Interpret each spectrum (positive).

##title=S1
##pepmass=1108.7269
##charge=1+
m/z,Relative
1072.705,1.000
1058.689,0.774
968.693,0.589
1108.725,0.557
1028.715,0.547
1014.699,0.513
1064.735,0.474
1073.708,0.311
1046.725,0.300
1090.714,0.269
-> Precursor loses H2O to 1090.714, 2 H2O to 1072.705, CO2 to 1064.735. Observed at 437 s.

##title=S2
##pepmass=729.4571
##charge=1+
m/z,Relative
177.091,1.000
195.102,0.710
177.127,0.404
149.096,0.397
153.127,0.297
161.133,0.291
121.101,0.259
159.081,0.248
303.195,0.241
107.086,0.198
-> Fragment formulas: 195.102 C11H15O3+, 177.127 C12H17O+, 177.091 C11H13O2+, 161.133 C12H17+, 153.127 C10H17O+, 149.096 C10H13O+. C42H65O10+; most likely C42H64O10 as [M+H]+. No structure assigned. (p = 0.86). Observed at 437 s.
Candidates for C42H64O10 [M+H]+, with the chance of each: CCC(C=CC(=O)C(C)C(O)C(C)C1OC(=O)C=CC=CC(C)C(C(C)C(O)C(C)C(=O)C=CC(CC)C(C)O)OC(=O)C=CC=CC1C)C(C)O (48%); something else (52%)

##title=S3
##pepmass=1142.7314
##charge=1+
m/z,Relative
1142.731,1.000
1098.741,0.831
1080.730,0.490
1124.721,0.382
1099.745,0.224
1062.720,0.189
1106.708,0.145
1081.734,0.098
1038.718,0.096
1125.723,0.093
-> [M+H]+ of C59H103N3O18; a weak lead is Niphimycin, CNC(=N)NCCCC=CCCCC(C)CC(C)C1OC(=O)C(C)C(O)C=CC(C)C(O)CC(O)C(C)C(O)CCC(C)C(O)CC2(O)OC(CC(OC(=O)CC(=O)O)CC(O)CC(O)C(C)C(O)C=CC=CC1C)CC(O)C2O or something close to it. Likely class: Macrolides and analogues. (p = 0.52). Observed at 438 s.
Candidates for C59H103N3O18 [M+H]+, with the chance of each: Niphimycin, CNC(=N)NCCCC=CCCCC(C)CC(C)C1OC(=O)C(C)C(O)C=CC(C)C(O)CC(O)C(C)C(O)CCC(C)C(O)CC2(O)OC(CC(OC(=O)CC(=O)O)CC(O)CC(O)C(C)C(O)C=CC=CC1C)CC(O)C2O (25%); Scopafungin, CC(CCCC=CCCCN(C)C(=N)N)CC(C)C1OC(=O)C(C)C(O)C=CC(C)C(O)C(C)C(O)C(C)C(O)CCCC(O)CC2(O)OC(CC(OC(=O)CC(=O)O)CC(O)CC(O)C(C)C(O)C=CC=CC1C)CC(O)C2O (21%); niphimycin C, CN=C(N)NCCCC=CCCCC(C)CC(C)C1OC(=O)C(C)C(O)C=CC(C)C(O)CC(O)C(C)C(O)CCC(C)C(O)CC2(O)OC(CC(O)CC(OC(=O)CC(=O)O)CC(O)C(C)C(O)C=CC=CC1C)CC(O)C2O (11%); something else (43%)

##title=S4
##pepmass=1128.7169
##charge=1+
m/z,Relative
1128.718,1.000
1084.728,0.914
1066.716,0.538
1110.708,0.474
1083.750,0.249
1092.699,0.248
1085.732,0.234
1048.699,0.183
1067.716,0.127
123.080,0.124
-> Main product ions: 1110.708 C58H100N3O17+, 1084.728 C57H102N3O16+, 1066.716 C57H100N3O15+, 123.080 C8H11O+. C58H102N3O18+; most likely C58H101N3O18 as [M+H]+. No structure assigned. (p = 0.83). Observed at 438 s.

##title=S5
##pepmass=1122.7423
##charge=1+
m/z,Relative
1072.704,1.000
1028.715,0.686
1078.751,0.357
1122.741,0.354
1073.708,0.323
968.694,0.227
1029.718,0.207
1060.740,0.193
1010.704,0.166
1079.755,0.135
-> Precursor loses CO2 to 1078.751. Observed at 440 s.

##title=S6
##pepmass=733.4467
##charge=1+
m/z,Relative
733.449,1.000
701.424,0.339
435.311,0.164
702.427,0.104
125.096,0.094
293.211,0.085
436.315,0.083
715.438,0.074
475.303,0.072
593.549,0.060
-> Formula candidates: C36H65N2O13+ (score 0.20, explains 88%). Precursor loses H2O to 715.438. By mass alone: 125.096 C8H13O+. Observed at 440 s.

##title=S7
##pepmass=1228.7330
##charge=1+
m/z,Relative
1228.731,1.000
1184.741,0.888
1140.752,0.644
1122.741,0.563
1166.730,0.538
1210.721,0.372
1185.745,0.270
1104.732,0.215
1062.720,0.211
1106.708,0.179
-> [M+H]+ of C62H105N3O21; a weak lead is Niphimycin E, CNC(=N)NCCCC=CCCCC(C)CC(C)C1OC(=O)C(C)C(O)C=CC(C)C(O)CC(O)C(C)C(O)CCC(C)C(OC(=O)CC(=O)O)CC2(O)OC(CC(OC(=O)CC(=O)O)CC(O)CC(O)C(C)C(O)C=CC=CC1C)CC(O)C2O or something close to it. Likely class: Carboxylic acids and derivatives. (p = 0.51). Observed at 442 s.
Candidates for C62H105N3O21 [M+H]+, with the chance of each: 19-O-malonylniphimycin, CNC(=N)NCCCC=CCCCC(C)CC(C)C1OC(=O)C(C)C(O)C=CC(C)C(O)CC(O)C(C)C(O)CCC(C)C(O)CC2(O)OC(CC(OC(=O)CC(=O)O)CC(O)CC(O)C(C)C(O)C=CC=CC1C)CC(OC(=O)CC(=O)O)C2O (16%); Niphimycin D, CN=C(N)NCCCC=CCCCC(C)CC(C)C1OC(=O)C(C)C(O)C=CC(C)C(O)CC(O)C(C)C(O)CCC(C)C(O)CC2(O)OC(CC(O)CC(OC(=O)CC(=O)O)CC(O)C(C)C(O)C=CC=CC1C)CC(OC(=O)CC(=O)O)C2O (9%); Niphimycin E, CNC(=N)NCCCC=CCCCC(C)CC(C)C1OC(=O)C(C)C(O)C=CC(C)C(O)CC(O)C(C)C(O)CCC(C)C(OC(=O)CC(=O)O)CC2(O)OC(CC(OC(=O)CC(=O)O)CC(O)CC(O)C(C)C(O)C=CC=CC1C)CC(O)C2O (4%); CNC(=N)NCCCC=CCCCC(C)CC(C)C1OC(=O)C(C)C(O)C=CC(C)C(O)CC(O)C(C)C(O)CCC(C)C(O)CC2(O)OC(CC(OC(=O)CC(=O)O)CC(O)CC(O)C(C)C(O)C=CC=CC1C)CC(O)C2OC(=O)CC(=O)O (3%); something else (68%)

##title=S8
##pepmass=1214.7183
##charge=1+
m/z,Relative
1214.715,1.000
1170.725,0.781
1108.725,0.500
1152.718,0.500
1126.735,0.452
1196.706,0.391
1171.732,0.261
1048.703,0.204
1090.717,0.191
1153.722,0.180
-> Assigned ions: 1170.725 C60H104N3O19+, 1152.718 C60H102N3O18+, 1108.725 C59H102N3O16+. [M+H]+ of C61H103N3O21; a weak lead is Malonylniphimycin, CNC(=N)NCCCC=CCCCC(C)CC(C)C1OC(=O)C(C)C(O)C=CC(C)C(O)CC(O)C(C)C(O)CCC(C)C(O)CC2(O)OC(CC(OC(=O)CC(=O)O)CC(O)CC(O)CC(O)C=CC=CC1C)CC(OC(=O)CC(=O)O)C2O or something close to it. Likely class: Carboxylic acids and derivatives. (p = 0.52). Observed at 442 s.
Candidates for C61H103N3O21 [M+H]+, with the chance of each: Malonylniphimycin, CNC(=N)NCCCC=CCCCC(C)CC(C)C1OC(=O)C(C)C(O)C=CC(C)C(O)CC(O)C(C)C(O)CCC(C)C(O)CC2(O)OC(CC(OC(=O)CC(=O)O)CC(O)CC(O)CC(O)C=CC=CC1C)CC(OC(=O)CC(=O)O)C2O (18%); something else (82%)

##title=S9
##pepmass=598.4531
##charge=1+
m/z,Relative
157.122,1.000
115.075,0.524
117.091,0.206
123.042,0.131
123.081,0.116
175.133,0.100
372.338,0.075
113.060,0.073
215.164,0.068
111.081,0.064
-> C30H64NO10+; most likely C30H60O10 as [M+NH4]+. No structure assigned. (p = 0.83). Observed at 442 s.
Candidates for C30H60O10 [M+NH4]+, with the chance of each: C=CCOCC(C)OCC(C)OCC(C)OCC(C)OCC(C)OCC(C)OCC(C)OCC(C)OCC(C)O (in silico) (9%); C=CCOC(C)COC(C)COC(C)COC(C)COC(C)COC(C)COC(C)COC(C)COC(C)CO (in silico) (6%); something else (85%)

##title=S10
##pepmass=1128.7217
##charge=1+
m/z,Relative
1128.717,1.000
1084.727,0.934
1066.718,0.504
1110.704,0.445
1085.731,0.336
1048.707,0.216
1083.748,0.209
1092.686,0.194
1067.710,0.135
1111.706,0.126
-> Assigned ions: 1110.704 C58H100N3O17+, 1084.727 C57H102N3O16+, 1066.718 C57H100N3O15+. C58H102N3O18+; most likely C58H101N3O18 as [M+H]+. No structure assigned. (p = 0.83). Observed at 443 s.

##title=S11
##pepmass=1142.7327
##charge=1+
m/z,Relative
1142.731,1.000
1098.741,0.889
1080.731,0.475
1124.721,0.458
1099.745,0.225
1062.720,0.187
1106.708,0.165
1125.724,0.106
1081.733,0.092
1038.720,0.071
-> Peaks explained: 1124.721 C59H102N3O17+, 1106.708 C59H100N3O16+, 1098.741 C58H104N3O16+, 1080.731 C58H102N3O15+, 1062.720 C58H100N3O14+, 1038.720 C56H100N3O14+. [M+H]+ of C59H103N3O18; a weak lead is Niphimycin, CNC(=N)NCCCC=CCCCC(C)CC(C)C1OC(=O)C(C)C(O)C=CC(C)C(O)CC(O)C(C)C(O)CCC(C)C(O)CC2(O)OC(CC(OC(=O)CC(=O)O)CC(O)CC(O)C(C)C(O)C=CC=CC1C)CC(O)C2O or something close to it. Likely class: Macrolides and analogues. (p = 0.52). Observed at 443 s.
Candidates for C59H103N3O18 [M+H]+, with the chance of each: Niphimycin, CNC(=N)NCCCC=CCCCC(C)CC(C)C1OC(=O)C(C)C(O)C=CC(C)C(O)CC(O)C(C)C(O)CCC(C)C(O)CC2(O)OC(CC(OC(=O)CC(=O)O)CC(O)CC(O)C(C)C(O)C=CC=CC1C)CC(O)C2O (25%); Scopafungin, CC(CCCC=CCCCN(C)C(=N)N)CC(C)C1OC(=O)C(C)C(O)C=CC(C)C(O)C(C)C(O)C(C)C(O)CCCC(O)CC2(O)OC(CC(OC(=O)CC(=O)O)CC(O)CC(O)C(C)C(O)C=CC=CC1C)CC(O)C2O (21%); niphimycin C, CN=C(N)NCCCC=CCCCC(C)CC(C)C1OC(=O)C(C)C(O)C=CC(C)C(O)CC(O)C(C)C(O)CCC(C)C(O)CC2(O)OC(CC(O)CC(OC(=O)CC(=O)O)CC(O)C(C)C(O)C=CC=CC1C)CC(O)C2O (11%); something else (43%)

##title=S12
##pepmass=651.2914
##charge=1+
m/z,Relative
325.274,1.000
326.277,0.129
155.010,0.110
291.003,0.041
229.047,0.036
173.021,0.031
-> Ion formula probably C26H53O14P2+. (p = 0.62). Observed at 443 s.
Candidates for C26H52O14P2 [M+H]+, with the chance of each: CCCCCCCC=CCCCCCCCC(=O)OCC(O)COP(=O)(O)OCC(O)COP(=O)(O)OCC(O)CO (in silico) (15%); something else (85%)

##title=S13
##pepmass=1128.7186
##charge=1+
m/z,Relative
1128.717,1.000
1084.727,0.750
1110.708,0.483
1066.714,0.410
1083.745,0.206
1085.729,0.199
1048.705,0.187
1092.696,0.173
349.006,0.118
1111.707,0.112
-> Fragment formulas: 1110.708 C58H100N3O17+, 1084.727 C57H102N3O16+, 1066.714 C57H100N3O15+, 1048.705 C57H98N3O14+. C58H102N3O18+; most likely C58H101N3O18 as [M+H]+. No structure assigned. (p = 0.83). Observed at 444 s.

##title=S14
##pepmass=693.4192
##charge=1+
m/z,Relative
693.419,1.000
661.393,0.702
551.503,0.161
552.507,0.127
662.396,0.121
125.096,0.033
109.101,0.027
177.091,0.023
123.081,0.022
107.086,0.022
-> Ion formula probably C36H62NaO11+. (p = 0.78). Observed at 446 s.
Candidates for C36H62O11 [M+Na]+, with the chance of each: COC(C(C)C(=O)O)C(C)C1OC2(CCC(C3CCC(C)(C4OC(C5(O)OC(C)(C(C)O)CC5C)CC4C)O3)O2)C(C)C(OC)C1C (13%); something else (87%)

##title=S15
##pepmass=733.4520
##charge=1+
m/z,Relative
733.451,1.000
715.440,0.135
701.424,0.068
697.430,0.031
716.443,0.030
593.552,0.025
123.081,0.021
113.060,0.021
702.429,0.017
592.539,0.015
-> C41H65O11+; most likely C41H64O11 as [M+H]+. No structure assigned. (p = 0.75). Observed at 447 s.

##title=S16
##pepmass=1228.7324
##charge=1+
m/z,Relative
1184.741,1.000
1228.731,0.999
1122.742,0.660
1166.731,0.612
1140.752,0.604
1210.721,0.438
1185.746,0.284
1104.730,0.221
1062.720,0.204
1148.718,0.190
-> Peaks explained: 1184.741 C61H106N3O19+, 1166.731 C61H104N3O18+, 1122.742 C60H104N3O16+. [M+H]+ of C62H105N3O21; a weak lead is Niphimycin E, CNC(=N)NCCCC=CCCCC(C)CC(C)C1OC(=O)C(C)C(O)C=CC(C)C(O)CC(O)C(C)C(O)CCC(C)C(OC(=O)CC(=O)O)CC2(O)OC(CC(OC(=O)CC(=O)O)CC(O)CC(O)C(C)C(O)C=CC=CC1C)CC(O)C2O or something close to it. Likely class: Carboxylic acids and derivatives. (p = 0.51). Observed at 447 s.
Candidates for C62H105N3O21 [M+H]+, with the chance of each: 19-O-malonylniphimycin, CNC(=N)NCCCC=CCCCC(C)CC(C)C1OC(=O)C(C)C(O)C=CC(C)C(O)CC(O)C(C)C(O)CCC(C)C(O)CC2(O)OC(CC(OC(=O)CC(=O)O)CC(O)CC(O)C(C)C(O)C=CC=CC1C)CC(OC(=O)CC(=O)O)C2O (16%); Niphimycin D, CN=C(N)NCCCC=CCCCC(C)CC(C)C1OC(=O)C(C)C(O)C=CC(C)C(O)CC(O)C(C)C(O)CCC(C)C(O)CC2(O)OC(CC(O)CC(OC(=O)CC(=O)O)CC(O)C(C)C(O)C=CC=CC1C)CC(OC(=O)CC(=O)O)C2O (9%); Niphimycin E, CNC(=N)NCCCC=CCCCC(C)CC(C)C1OC(=O)C(C)C(O)C=CC(C)C(O)CC(O)C(C)C(O)CCC(C)C(OC(=O)CC(=O)O)CC2(O)OC(CC(OC(=O)CC(=O)O)CC(O)CC(O)C(C)C(O)C=CC=CC1C)CC(O)C2O (4%); CNC(=N)NCCCC=CCCCC(C)CC(C)C1OC(=O)C(C)C(O)C=CC(C)C(O)CC(O)C(C)C(O)CCC(C)C(O)CC2(O)OC(CC(OC(=O)CC(=O)O)CC(O)CC(O)C(C)C(O)C=CC=CC1C)CC(O)C2OC(=O)CC(=O)O (3%); something else (68%)

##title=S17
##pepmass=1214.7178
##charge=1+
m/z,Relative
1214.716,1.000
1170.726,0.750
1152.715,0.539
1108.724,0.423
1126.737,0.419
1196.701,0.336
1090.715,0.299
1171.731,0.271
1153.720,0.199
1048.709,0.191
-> [M+H]+ of C61H103N3O21; a weak lead is Malonylniphimycin, CNC(=N)NCCCC=CCCCC(C)CC(C)C1OC(=O)C(C)C(O)C=CC(C)C(O)CC(O)C(C)C(O)CCC(C)C(O)CC2(O)OC(CC(OC(=O)CC(=O)O)CC(O)CC(O)CC(O)C=CC=CC1C)CC(OC(=O)CC(=O)O)C2O or something close to it. (p = 0.52). Observed at 447 s.
Candidates for C61H103N3O21 [M+H]+, with the chance of each: Malonylniphimycin, CNC(=N)NCCCC=CCCCC(C)CC(C)C1OC(=O)C(C)C(O)C=CC(C)C(O)CC(O)C(C)C(O)CCC(C)C(O)CC2(O)OC(CC(OC(=O)CC(=O)O)CC(O)CC(O)CC(O)C=CC=CC1C)CC(OC(=O)CC(=O)O)C2O (18%); something else (82%)

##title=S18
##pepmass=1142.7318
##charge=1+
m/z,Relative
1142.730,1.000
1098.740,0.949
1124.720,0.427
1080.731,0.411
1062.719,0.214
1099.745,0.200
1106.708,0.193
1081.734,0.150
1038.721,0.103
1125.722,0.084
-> [M+H]+ of C59H103N3O18; a weak lead is Niphimycin, CNC(=N)NCCCC=CCCCC(C)CC(C)C1OC(=O)C(C)C(O)C=CC(C)C(O)CC(O)C(C)C(O)CCC(C)C(O)CC2(O)OC(CC(OC(=O)CC(=O)O)CC(O)CC(O)C(C)C(O)C=CC=CC1C)CC(O)C2O or something close to it. Likely class: Macrolides and analogues. (p = 0.52). Observed at 449 s.
Candidates for C59H103N3O18 [M+H]+, with the chance of each: Niphimycin, CNC(=N)NCCCC=CCCCC(C)CC(C)C1OC(=O)C(C)C(O)C=CC(C)C(O)CC(O)C(C)C(O)CCC(C)C(O)CC2(O)OC(CC(OC(=O)CC(=O)O)CC(O)CC(O)C(C)C(O)C=CC=CC1C)CC(O)C2O (25%); Scopafungin, CC(CCCC=CCCCN(C)C(=N)N)CC(C)C1OC(=O)C(C)C(O)C=CC(C)C(O)C(C)C(O)C(C)C(O)CCCC(O)CC2(O)OC(CC(OC(=O)CC(=O)O)CC(O)CC(O)C(C)C(O)C=CC=CC1C)CC(O)C2O (21%); niphimycin C, CN=C(N)NCCCC=CCCCC(C)CC(C)C1OC(=O)C(C)C(O)C=CC(C)C(O)CC(O)C(C)C(O)CCC(C)C(O)CC2(O)OC(CC(O)CC(OC(=O)CC(=O)O)CC(O)C(C)C(O)C=CC=CC1C)CC(O)C2O (11%); something else (43%)

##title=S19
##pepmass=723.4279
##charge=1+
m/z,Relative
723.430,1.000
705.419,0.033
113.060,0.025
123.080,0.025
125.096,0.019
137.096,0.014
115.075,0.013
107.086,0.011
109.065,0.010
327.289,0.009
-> Formula candidates: C34H63N2O14+ (score 0.66, explains 88%). The first would be C34H62N2O14 as [M+H]+. If C34H63N2O14+: main product ions: 705.419 C34H61N2O13+, 125.096 C8H13O+, 123.080 C8H11O+, 113.060 C6H9O2+. Precursor loses H2O to 705.419. Observed at 451 s.

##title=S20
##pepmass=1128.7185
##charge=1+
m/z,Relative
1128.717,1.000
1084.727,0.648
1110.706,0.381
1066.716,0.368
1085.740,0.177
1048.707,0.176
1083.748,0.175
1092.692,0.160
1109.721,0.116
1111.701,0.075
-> C58H102N3O18+; most likely C58H101N3O18 as [M+H]+. No structure assigned. (p = 0.83). Observed at 452 s.

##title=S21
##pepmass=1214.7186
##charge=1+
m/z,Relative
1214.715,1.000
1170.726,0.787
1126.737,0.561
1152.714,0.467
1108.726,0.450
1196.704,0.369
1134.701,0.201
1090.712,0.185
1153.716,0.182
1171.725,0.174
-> [M+H]+ of C61H103N3O21; a weak lead is Malonylniphimycin, CNC(=N)NCCCC=CCCCC(C)CC(C)C1OC(=O)C(C)C(O)C=CC(C)C(O)CC(O)C(C)C(O)CCC(C)C(O)CC2(O)OC(CC(OC(=O)CC(=O)O)CC(O)CC(O)CC(O)C=CC=CC1C)CC(OC(=O)CC(=O)O)C2O or something close to it. Likely class: Carboxylic acids and derivatives. (p = 0.52). Observed at 453 s.
Candidates for C61H103N3O21 [M+H]+, with the chance of each: Malonylniphimycin, CNC(=N)NCCCC=CCCCC(C)CC(C)C1OC(=O)C(C)C(O)C=CC(C)C(O)CC(O)C(C)C(O)CCC(C)C(O)CC2(O)OC(CC(OC(=O)CC(=O)O)CC(O)CC(O)CC(O)C=CC=CC1C)CC(OC(=O)CC(=O)O)C2O (18%); something else (82%)

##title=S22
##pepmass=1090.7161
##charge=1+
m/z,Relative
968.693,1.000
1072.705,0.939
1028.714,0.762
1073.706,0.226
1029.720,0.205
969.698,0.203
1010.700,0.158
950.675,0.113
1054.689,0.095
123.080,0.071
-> Precursor loses H2O to 1072.705. By mass alone: 123.080 C8H11O+. Observed at 454 s.

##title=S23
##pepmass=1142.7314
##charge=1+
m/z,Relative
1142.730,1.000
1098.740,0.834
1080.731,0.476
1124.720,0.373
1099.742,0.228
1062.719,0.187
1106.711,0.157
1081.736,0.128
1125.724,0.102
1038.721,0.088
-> Peaks explained: 1124.720 C59H102N3O17+, 1106.711 C59H100N3O16+, 1098.740 C58H104N3O16+, 1080.731 C58H102N3O15+, 1062.719 C58H100N3O14+, 1038.721 C56H100N3O14+. [M+H]+ of C59H103N3O18; a weak lead is Niphimycin, CNC(=N)NCCCC=CCCCC(C)CC(C)C1OC(=O)C(C)C(O)C=CC(C)C(O)CC(O)C(C)C(O)CCC(C)C(O)CC2(O)OC(CC(OC(=O)CC(=O)O)CC(O)CC(O)C(C)C(O)C=CC=CC1C)CC(O)C2O or something close to it. Likely class: Macrolides and analogues. (p = 0.52). Observed at 454 s.
Candidates for C59H103N3O18 [M+H]+, with the chance of each: Niphimycin, CNC(=N)NCCCC=CCCCC(C)CC(C)C1OC(=O)C(C)C(O)C=CC(C)C(O)CC(O)C(C)C(O)CCC(C)C(O)CC2(O)OC(CC(OC(=O)CC(=O)O)CC(O)CC(O)C(C)C(O)C=CC=CC1C)CC(O)C2O (25%); Scopafungin, CC(CCCC=CCCCN(C)C(=N)N)CC(C)C1OC(=O)C(C)C(O)C=CC(C)C(O)C(C)C(O)C(C)C(O)CCCC(O)CC2(O)OC(CC(OC(=O)CC(=O)O)CC(O)CC(O)C(C)C(O)C=CC=CC1C)CC(O)C2O (21%); niphimycin C, CN=C(N)NCCCC=CCCCC(C)CC(C)C1OC(=O)C(C)C(O)C=CC(C)C(O)CC(O)C(C)C(O)CCC(C)C(O)CC2(O)OC(CC(O)CC(OC(=O)CC(=O)O)CC(O)C(C)C(O)C=CC=CC1C)CC(O)C2O (11%); something else (43%)

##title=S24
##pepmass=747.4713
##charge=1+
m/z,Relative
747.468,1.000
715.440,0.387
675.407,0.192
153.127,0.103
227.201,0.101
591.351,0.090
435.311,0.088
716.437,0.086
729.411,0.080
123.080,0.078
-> By mass alone: 153.127 C10H17O+, 123.080 C8H11O+. Observed at 454 s.

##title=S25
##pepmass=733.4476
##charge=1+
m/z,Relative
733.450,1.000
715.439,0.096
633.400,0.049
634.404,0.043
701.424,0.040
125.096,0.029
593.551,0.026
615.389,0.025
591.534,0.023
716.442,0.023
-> C39H66NaO11+; most likely C39H66O11 as [M+Na]+. No structure assigned. Another ion of the same compound would help confirm this. (p = 0.78). Observed at 455 s.

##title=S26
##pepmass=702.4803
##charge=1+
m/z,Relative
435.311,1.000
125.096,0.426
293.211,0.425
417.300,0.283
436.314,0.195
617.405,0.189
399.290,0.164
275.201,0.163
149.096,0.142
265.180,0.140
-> C37H68NO11+; most likely C37H64O11 as [M+NH4]+. No structure assigned. A better scan would help confirm this. (p = 0.79). Observed at 456 s.

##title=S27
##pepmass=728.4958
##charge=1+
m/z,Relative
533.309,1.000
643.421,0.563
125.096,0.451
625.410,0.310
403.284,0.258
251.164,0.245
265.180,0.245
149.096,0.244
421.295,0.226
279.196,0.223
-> Fragments: 643.421 C38H59O8+, 625.410 C38H57O7+, 403.284 C25H39O4+, 265.180 C16H25O3+, 251.164 C15H23O3+, 125.096 C8H13O+. C39H70NO11+; most likely C39H66O11 as [M+NH4]+. No structure assigned. (p = 0.95). Observed at 457 s.

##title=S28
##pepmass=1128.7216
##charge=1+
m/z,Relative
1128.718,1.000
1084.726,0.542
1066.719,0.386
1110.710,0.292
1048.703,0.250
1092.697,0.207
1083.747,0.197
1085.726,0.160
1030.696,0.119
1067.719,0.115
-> C58H102N3O18+; most likely C58H101N3O18 as [M+H]+. No structure assigned. (p = 0.83). Observed at 457 s.

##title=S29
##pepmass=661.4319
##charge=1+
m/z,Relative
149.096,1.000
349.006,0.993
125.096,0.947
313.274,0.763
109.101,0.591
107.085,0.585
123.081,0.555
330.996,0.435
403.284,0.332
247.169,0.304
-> By mass alone: 149.096 C10H13O+, 125.096 C8H13O+, 123.081 C8H11O+, 109.101 C8H13+, 107.085 C8H11+. Observed at 458 s.

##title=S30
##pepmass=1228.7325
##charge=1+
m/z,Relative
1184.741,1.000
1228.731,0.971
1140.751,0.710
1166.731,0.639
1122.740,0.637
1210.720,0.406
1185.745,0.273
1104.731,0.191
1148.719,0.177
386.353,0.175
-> [M+H]+ of C62H105N3O21; a weak lead is Niphimycin E, CNC(=N)NCCCC=CCCCC(C)CC(C)C1OC(=O)C(C)C(O)C=CC(C)C(O)CC(O)C(C)C(O)CCC(C)C(OC(=O)CC(=O)O)CC2(O)OC(CC(OC(=O)CC(=O)O)CC(O)CC(O)C(C)C(O)C=CC=CC1C)CC(O)C2O or something close to it. Likely class: Carboxylic acids and derivatives. (p = 0.51). Observed at 458 s.
Candidates for C62H105N3O21 [M+H]+, with the chance of each: 19-O-malonylniphimycin, CNC(=N)NCCCC=CCCCC(C)CC(C)C1OC(=O)C(C)C(O)C=CC(C)C(O)CC(O)C(C)C(O)CCC(C)C(O)CC2(O)OC(CC(OC(=O)CC(=O)O)CC(O)CC(O)C(C)C(O)C=CC=CC1C)CC(OC(=O)CC(=O)O)C2O (16%); Niphimycin D, CN=C(N)NCCCC=CCCCC(C)CC(C)C1OC(=O)C(C)C(O)C=CC(C)C(O)CC(O)C(C)C(O)CCC(C)C(O)CC2(O)OC(CC(O)CC(OC(=O)CC(=O)O)CC(O)C(C)C(O)C=CC=CC1C)CC(OC(=O)CC(=O)O)C2O (9%); Niphimycin E, CNC(=N)NCCCC=CCCCC(C)CC(C)C1OC(=O)C(C)C(O)C=CC(C)C(O)CC(O)C(C)C(O)CCC(C)C(OC(=O)CC(=O)O)CC2(O)OC(CC(OC(=O)CC(=O)O)CC(O)CC(O)C(C)C(O)C=CC=CC1C)CC(O)C2O (4%); CNC(=N)NCCCC=CCCCC(C)CC(C)C1OC(=O)C(C)C(O)C=CC(C)C(O)CC(O)C(C)C(O)CCC(C)C(O)CC2(O)OC(CC(OC(=O)CC(=O)O)CC(O)CC(O)C(C)C(O)C=CC=CC1C)CC(O)C2OC(=O)CC(=O)O (3%); something else (68%)

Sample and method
Species: Streptomyces sp.
Mass spectrometer: Q Exactive
Study design: Culture extracts of about 100 Streptomyces strains grown on ISP-2 agar medium were profiled by untargeted LC-MS/MS to expand public MS/MS data on actinomycete natural products. The design is a survey of many strains, with no treatment comparison.
Extract: methanol
Medium: ISP-2 agar
Time: 14 days
Method: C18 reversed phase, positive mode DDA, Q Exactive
Material: culture extract
Study: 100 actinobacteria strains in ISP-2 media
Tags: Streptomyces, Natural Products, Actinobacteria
